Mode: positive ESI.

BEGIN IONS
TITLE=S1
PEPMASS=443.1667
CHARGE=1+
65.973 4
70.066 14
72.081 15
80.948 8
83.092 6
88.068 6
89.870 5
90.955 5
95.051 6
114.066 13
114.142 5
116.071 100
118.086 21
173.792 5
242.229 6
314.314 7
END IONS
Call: Formula candidates: C19H27N2O10+ 0.30. Fragments with one fitting formula: 118.086 C5H12NO2+, 116.071 C5H10NO2+, 114.066 C4H8N3O+, 72.081 C4H10N+, 70.066 C4H8N+. RT = 29 s

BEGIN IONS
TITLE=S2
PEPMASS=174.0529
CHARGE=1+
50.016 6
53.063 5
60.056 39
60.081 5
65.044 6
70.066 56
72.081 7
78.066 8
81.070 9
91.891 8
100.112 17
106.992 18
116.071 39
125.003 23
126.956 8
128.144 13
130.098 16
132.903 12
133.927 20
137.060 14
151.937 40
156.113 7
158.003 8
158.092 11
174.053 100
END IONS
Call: Ion formula C8H9NNaO2+; adduct and structure open. This ion alone may not settle the call. RT = 46 s

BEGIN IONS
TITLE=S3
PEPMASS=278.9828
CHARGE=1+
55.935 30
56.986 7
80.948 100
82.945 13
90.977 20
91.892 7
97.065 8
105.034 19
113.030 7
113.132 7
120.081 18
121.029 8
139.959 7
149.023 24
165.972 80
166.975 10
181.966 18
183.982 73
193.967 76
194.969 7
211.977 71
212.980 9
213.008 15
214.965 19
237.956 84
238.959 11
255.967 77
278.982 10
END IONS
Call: Reads as inorganic or metal-containing ion. RT = 183 s

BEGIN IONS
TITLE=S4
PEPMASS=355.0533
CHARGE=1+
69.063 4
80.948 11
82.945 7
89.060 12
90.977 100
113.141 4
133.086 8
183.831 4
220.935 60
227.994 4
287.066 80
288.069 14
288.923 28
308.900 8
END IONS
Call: Fragments with one fitting formula: 133.086 C6H13O3+, 89.060 C4H9O2+. RT = 263 s

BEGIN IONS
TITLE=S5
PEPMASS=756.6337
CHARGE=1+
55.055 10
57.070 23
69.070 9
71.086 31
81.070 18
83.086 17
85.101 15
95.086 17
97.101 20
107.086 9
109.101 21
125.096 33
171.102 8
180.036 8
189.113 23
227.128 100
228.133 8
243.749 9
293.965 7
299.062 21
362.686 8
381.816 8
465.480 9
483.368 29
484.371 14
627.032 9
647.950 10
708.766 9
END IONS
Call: C44H86NO8+; most likely C44H82O8 as [M+NH4]+. No structure assigned. Class: Glycerolipids. RT = 482 s.
Fragment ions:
483.368 C28H51O6+
227.128 C12H19O4+
189.113 C9H17O4+
171.102 C9H15O3+
125.096 C8H13O+
109.101 C8H13+
107.086 C8H11+
97.101 C7H13+
95.086 C7H11+
85.101 C6H13+
83.086 C6H11+
81.070 C6H9+
71.086 C5H11+
69.070 C5H9+
57.070 C4H9+
55.055 C4H7+
Candidates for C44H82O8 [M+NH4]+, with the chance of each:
CCCCCCCCCCCCCCCC(=O)OCC(COC(=O)CCCCCCCCCCCCCCC)OC(=O)CC(C)CCC(C)C(=O)O (0.05)
not listed (0.95)

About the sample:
Source: Homo sapiens
MS platform: Q Exactive
Material: serum
Title: U19 T1000 Serum Untargeted Metabolomics
Repository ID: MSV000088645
